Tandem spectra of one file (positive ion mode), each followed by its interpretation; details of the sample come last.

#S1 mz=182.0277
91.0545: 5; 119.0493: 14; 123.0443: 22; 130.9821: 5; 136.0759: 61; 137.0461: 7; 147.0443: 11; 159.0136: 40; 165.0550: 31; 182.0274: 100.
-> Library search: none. No formula scored well. By mass alone: 123.0443 C7H7O2+, 91.0545 C7H7+. It comes off at 33 s.

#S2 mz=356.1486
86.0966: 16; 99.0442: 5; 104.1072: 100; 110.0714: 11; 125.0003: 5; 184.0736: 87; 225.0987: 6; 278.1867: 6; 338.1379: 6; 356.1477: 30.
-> Best ion formula, uncertain: C13H27NO8P+. (p = 0.70). It comes off at 39 s.

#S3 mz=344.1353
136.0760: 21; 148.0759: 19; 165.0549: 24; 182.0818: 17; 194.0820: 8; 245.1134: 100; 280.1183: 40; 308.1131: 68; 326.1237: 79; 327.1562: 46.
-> Composition C15H22NO8+; not identified further. (p = 1.00). It comes off at 41 s.

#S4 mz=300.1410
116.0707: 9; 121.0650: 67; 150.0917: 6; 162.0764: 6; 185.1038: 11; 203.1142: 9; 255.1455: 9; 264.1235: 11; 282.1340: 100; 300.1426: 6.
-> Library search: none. No formula scored well. By mass alone: 150.0917 C9H12NO+, 116.0707 C5H10NO2+. It comes off at 43 s.

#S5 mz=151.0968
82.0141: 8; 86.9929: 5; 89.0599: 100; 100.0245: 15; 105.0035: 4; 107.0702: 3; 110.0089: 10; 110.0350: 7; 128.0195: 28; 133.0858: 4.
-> Likely Triethylene glycol, OCCOCCOCCO (C6H14O4, [M+H]+). (p = 0.79). It comes off at 44 s.
Structure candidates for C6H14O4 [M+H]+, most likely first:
  Triethylene glycol, OCCOCCOCCO (79%)
  not listed (21%)

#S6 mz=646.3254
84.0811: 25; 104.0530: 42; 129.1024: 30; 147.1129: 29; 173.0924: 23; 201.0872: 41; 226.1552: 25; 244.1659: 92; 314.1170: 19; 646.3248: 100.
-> [M+H]+ of C27H47N7O9S; probably CSCCC(NC(=O)C(C)NC(=O)C(N)CCC(=O)O)C(=O)NC(C)C(=O)N1CCCC1C(=O)NC(CCCCN)C(=O)O or a near isomer. (p = 0.74). It comes off at 46 s.
Structure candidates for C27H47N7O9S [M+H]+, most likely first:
  CSCCC(NC(=O)C(C)NC(=O)C(N)CCC(=O)O)C(=O)NC(C)C(=O)N1CCCC1C(=O)NC(CCCCN)C(=O)O (74%)
  not listed (26%)

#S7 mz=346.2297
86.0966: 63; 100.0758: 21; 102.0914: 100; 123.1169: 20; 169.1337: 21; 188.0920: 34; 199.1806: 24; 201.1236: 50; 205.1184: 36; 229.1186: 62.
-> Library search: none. No formula scored well. By mass alone: 123.1169 C9H15+, 86.0966 C5H12N+. Commonly read as 86.0966 (leucine or isoleucine immonium), though other structures fit. It comes off at 122 s.

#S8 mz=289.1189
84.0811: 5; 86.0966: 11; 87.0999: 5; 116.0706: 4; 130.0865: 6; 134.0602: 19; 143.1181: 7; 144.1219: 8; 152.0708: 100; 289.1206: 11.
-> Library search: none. Candidate ion formulas, none certain: C15H17N2O4+ 0.87. Top candidate: [M+H]+ of C15H16N2O4. Under C15H17N2O4+: fragments: 152.0708 C8H10NO2+, 134.0602 C8H8NO+, 86.0966 C5H12N+. It comes off at 123 s.

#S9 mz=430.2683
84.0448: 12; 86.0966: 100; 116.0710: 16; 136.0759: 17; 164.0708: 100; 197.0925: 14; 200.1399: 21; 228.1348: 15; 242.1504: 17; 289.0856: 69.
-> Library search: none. No formula scored well. By mass alone: 116.0710 C5H10NO2+, 86.0966 C5H12N+, 84.0448 C4H6NO+. Commonly read as 86.0966 (leucine or isoleucine immonium), though other structures fit. It comes off at 127 s.

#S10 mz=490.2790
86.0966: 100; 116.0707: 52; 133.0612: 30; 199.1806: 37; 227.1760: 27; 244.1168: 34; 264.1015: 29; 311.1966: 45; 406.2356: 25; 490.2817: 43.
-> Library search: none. No formula scored well. By mass alone: 116.0707 C5H10NO2+, 86.0966 C5H12N+. Commonly read as 86.0966 (leucine or isoleucine immonium), though other structures fit. It comes off at 128 s.

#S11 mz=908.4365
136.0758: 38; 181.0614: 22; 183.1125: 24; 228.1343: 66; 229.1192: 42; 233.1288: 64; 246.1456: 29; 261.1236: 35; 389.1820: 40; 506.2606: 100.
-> Best ion formula, uncertain: C40H62N9O15+. (p = 0.57). It comes off at 129 s.

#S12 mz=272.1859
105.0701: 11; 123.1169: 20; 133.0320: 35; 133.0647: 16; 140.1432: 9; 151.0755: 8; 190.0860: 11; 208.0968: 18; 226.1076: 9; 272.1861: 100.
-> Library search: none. No formula scored well. Neutral losses: C5H8O4 to 140.1432. By mass alone: 140.1432 C9H18N+, 123.1169 C9H15+. It comes off at 129 s.

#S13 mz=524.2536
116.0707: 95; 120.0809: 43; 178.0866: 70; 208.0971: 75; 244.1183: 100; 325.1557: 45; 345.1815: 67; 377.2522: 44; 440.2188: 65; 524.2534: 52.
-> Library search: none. No formula scored well. By mass alone: 120.0809 C8H10N+, 116.0707 C5H10NO2+. Commonly read as 120.0809 (phenylalanine immonium), though other structures fit. It comes off at 129 s.

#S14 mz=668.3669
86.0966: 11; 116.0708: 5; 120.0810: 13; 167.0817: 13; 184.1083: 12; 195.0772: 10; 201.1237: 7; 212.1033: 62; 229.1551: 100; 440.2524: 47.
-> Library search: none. No formula scored well. By mass alone: 120.0810 C8H10N+, 86.0966 C5H12N+. It comes off at 133 s.

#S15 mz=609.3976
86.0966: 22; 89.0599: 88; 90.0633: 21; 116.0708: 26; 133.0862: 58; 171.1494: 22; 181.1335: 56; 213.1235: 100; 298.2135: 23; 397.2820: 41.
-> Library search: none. No formula scored well. By mass alone: 133.0862 C6H13O3+, 116.0708 C5H10NO2+, 89.0599 C4H9O2+, 86.0966 C5H12N+. Commonly read as 133.0862 (polyethylene glycol unit), 89.0599 (polyethylene glycol unit), 86.0966 (leucine or isoleucine immonium), though other structures fit. It comes off at 136 s.

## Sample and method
Sample origin: Mus musculus
Acquired on: Q Exactive
Material: feces
Dataset: IHCair BSH mouse fecal QE
MassIVE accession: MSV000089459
